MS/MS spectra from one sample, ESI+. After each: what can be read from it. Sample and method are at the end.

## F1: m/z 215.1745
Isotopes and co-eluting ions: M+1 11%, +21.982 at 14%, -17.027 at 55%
41.0407   42, 43.0563   213, 55.0583   34, 57.0721   83, 71.0889   501, 82.0682   107, 83.0501   102 C5H7O+, 85.0664   42 C5H9O+, 88.1144   140 C5H14N+, 100.0781   294 C5H10NO+, 110.0589   34, 111.0459   118 C6H7O2+, 114.0918   145 C6H12NO+, 156.1391   42 C9H18NO+ loss of C2H5NO, 170.1542   1000 C10H20NO+ loss of CH3NO, 198.1551   42
What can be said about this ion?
[M+H]+ of C11H22N2O2; a weak lead is N'-pentylhexanediamide, CCCCCNC(=O)CCCCC(N)=O or something close to it. Likely class: Fatty Acyls. Elutes at 3.1 min.
Candidates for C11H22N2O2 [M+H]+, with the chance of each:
- N'-pentylhexanediamide, CCCCCNC(=O)CCCCC(N)=O: 0.44
- other: 0.56

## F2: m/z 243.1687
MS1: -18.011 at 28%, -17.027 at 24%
55.0562   190 C4H7+, 57.0361   63, 73.0332   63, 80.9618   126, 81.0782   126, 82.0695   63, 83.0846   126 C6H11+, 84.0455   63 C4H6NO+, 98.1015   126, 98.9804   253, 99.0838   126, 100.1118   1000 C6H14N+, 100.9728   63, 110.0427   63, 111.0459   63 C6H7O2+, 113.0406   63 C9H5+, 126.0669   190, 127.0724   253, 161.0838   126, 170.1524   126, 198.1512   893 C11H20NO2+ loss of CH3NO, 226.1464   126 C12H20NO3+ loss of NH3
What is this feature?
Ion formula probably C12H23N2O3+. The call may need more than this one scan. Elutes at 3.1 min.

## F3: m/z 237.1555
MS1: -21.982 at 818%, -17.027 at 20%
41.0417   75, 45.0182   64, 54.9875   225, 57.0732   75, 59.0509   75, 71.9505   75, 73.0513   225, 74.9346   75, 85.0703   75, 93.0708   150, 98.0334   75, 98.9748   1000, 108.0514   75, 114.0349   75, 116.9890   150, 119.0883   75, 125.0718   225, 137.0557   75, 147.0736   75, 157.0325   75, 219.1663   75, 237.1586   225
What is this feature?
Composition C11H22N2NaO2+; not identified further. Another ion of the same compound would help confirm this. Some main peaks are unassigned, so the spectrum may be mixed. Elutes at 3.1 min.

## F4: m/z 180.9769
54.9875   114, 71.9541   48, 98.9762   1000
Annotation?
Likely inorganic or metal-containing ion. Elutes at 3.1 min.

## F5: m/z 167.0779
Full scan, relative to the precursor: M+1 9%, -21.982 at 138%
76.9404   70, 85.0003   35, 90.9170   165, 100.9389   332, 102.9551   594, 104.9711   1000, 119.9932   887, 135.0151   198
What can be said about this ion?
Composition C6H12N2NaO2+; not identified further. Another ion of the same compound would help confirm this. Some main peaks are unassigned, so the spectrum may be mixed. Elutes at 3.2 min.

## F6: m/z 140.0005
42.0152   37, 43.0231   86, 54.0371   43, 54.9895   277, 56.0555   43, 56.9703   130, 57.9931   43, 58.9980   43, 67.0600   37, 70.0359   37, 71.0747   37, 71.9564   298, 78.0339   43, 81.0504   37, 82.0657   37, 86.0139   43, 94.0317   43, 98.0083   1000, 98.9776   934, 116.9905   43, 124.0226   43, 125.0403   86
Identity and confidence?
Likely inorganic or metal-containing ion. This scan alone may not settle the call. Elutes at 3.2 min.

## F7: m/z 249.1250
55.0573   47, 56.0513   47 C3H6N+, 72.0829   1000 C4H10N+, 98.9790   175, 104.0602   70, 150.0642   47, 178.0733   70
Annotation?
C10H21N2O3S+; most likely C10H20N2O3S as [M+H]+. No structure assigned. Likely class: Carboxylic acids and derivatives. Elutes at 3.2 min.
Candidates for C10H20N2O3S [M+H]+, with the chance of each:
- CSCCC(NC(=O)C(N)C(C)C)C(=O)O: 0.22
- other: 0.78

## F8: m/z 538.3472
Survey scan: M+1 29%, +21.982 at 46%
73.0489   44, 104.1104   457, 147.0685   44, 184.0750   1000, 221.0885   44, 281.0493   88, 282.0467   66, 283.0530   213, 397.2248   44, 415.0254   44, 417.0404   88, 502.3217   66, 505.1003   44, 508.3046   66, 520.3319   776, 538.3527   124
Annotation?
Ion formula probably C26H53NO8P+. Elutes at 3.2 min.

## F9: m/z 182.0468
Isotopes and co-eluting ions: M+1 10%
41.0390   60 C3H5+, 42.0352   151 C2H4N+, 44.0523   90, 45.0390   90, 55.0552   90 C4H7+, 56.0513   246 C3H6N+, 58.0670   298 C3H8N+, 67.0450   151, 68.0522   514, 70.0677   120, 72.0829   264 C4H10N+, 73.0537   437, 80.0528   120, 82.0670   472 C5H8N+ loss of H4O4S, 83.0732   120, 86.0608   1000 C4H8NO+ loss of CH4O3S, 98.9734   151, 100.0767   311 C5H10NO+ loss of H2O3S, 109.0001   90, 137.0475   120, 164.0384   90 C5H10NO3S+ loss of H2O, 182.0483   120 C5H12NO4S+ precursor
What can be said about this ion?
Tentatively 2-(2-oxopropylamino)ethanesulfonic acid, CC(=O)CNCCS(=O)(=O)O (C5H11NO4S, [M+H]+). Elutes at 3.2 min.
Candidates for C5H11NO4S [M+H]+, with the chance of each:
- 2-(2-oxopropylamino)ethanesulfonic acid, CC(=O)CNCCS(=O)(=O)O: 0.61
- other: 0.39

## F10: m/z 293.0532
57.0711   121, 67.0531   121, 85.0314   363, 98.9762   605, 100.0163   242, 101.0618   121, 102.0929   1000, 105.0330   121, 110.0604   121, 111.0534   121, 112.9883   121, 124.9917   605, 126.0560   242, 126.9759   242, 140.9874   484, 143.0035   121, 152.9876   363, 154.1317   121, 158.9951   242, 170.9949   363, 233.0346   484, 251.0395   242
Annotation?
Mass differences fit C2H4O2 to 233.0346. Small ions: 101.0618 C5H9O2+, 57.0711 C4H9+. Elutes at 3.2 min.

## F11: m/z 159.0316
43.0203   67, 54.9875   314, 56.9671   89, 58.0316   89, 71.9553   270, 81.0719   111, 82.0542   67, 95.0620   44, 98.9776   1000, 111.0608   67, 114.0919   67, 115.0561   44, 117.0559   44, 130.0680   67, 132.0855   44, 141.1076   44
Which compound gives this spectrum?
Likely inorganic or metal-containing ion. Elutes at 3.2 min.

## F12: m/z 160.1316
41.0426   76, 42.0361   38, 43.0213   38, 44.0159   33, 53.0397   33, 54.9916   38, 55.9903   33, 56.9035   33, 57.0711   477 C4H9+, 57.8915   33, 58.0648   1000 C3H8N+, 58.9570   38, 59.9299   33, 71.9577   38, 74.0649   38, 86.0960   38, 98.9748   438, 99.9812   76, 100.9573   38, 104.0718   296 C4H10NO2+ loss of C4H8, 118.0630   38, 143.0775   38
What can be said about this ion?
Ion formula probably C8H18NO2+. Likely class: Carboxylic acids and derivatives. Elutes at 3.2 min.

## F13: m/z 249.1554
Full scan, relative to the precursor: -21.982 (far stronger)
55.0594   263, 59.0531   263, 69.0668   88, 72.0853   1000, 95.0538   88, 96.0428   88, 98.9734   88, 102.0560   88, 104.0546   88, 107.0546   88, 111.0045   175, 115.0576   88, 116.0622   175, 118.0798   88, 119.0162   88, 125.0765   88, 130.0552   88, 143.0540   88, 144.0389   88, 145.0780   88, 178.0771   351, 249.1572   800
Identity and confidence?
Small ions: 102.0560 C4H8NO2+. Elutes at 3.2 min.

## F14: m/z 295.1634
59.0520   41, 83.0924   82, 86.0973   1000 C5H12N+, 91.0538   41 C7H7+, 100.1147   620, 117.1395   41 C6H17N2+, 119.0484   82, 120.0810   82 C8H10N+, 123.0496   41, 124.0664   41, 128.0295   41, 135.0217   41, 136.0769   250 C8H10NO+, 137.0787   41, 145.1305   41, 149.0211   82, 151.0574   41, 165.0623   82, 206.1065   82, 209.1600   205, 227.1790   123, 278.1288   123
What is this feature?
C15H23N2O4+; most likely C15H22N2O4 as [M+H]+. No structure assigned. Elutes at 3.2 min.
Candidates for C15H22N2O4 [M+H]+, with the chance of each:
- H-Leu-Tyr-OH, CC(C)CC(N)C(=O)NC(Cc1ccc(O)cc1)C(=O)O: 0.10
- Ile-Tyr, CCC(C)C(N)C(=O)NC(Cc1ccc(O)cc1)C(=O)O: 0.03
- other: 0.87

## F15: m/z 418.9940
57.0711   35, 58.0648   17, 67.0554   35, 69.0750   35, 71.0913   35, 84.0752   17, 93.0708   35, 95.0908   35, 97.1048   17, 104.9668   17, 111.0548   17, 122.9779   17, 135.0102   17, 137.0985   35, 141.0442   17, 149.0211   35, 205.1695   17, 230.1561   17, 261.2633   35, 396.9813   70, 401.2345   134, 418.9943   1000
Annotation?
Small ions: 137.0985 C9H13O+, 93.0708 C7H9+, 67.0554 C5H7+, 58.0648 C3H8N+, 57.0711 C4H9+. The spectrum may be mixed. Elutes at 3.2 min.

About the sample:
Sample origin: Haliotis discus hannai
Mass spectrometer: ABI Sciex 5600 TripleTOF
Sample metadata: material: hepatopancreas; treatment: 31 °C acute heat for 3 hours; method: positive ion mode, HILIC; acclimation: 30 °C for 62 days; chromatography: HILIC; Acquity UPLC BEH Amide (100 x 2.1mm, 1.7µm); heat exposure: group H exposure to 31°C for 3hours
Dataset: Metabolomics Adaptation of Juvenile Pacific Abalone Haliotis discus hannai to Heat Stress
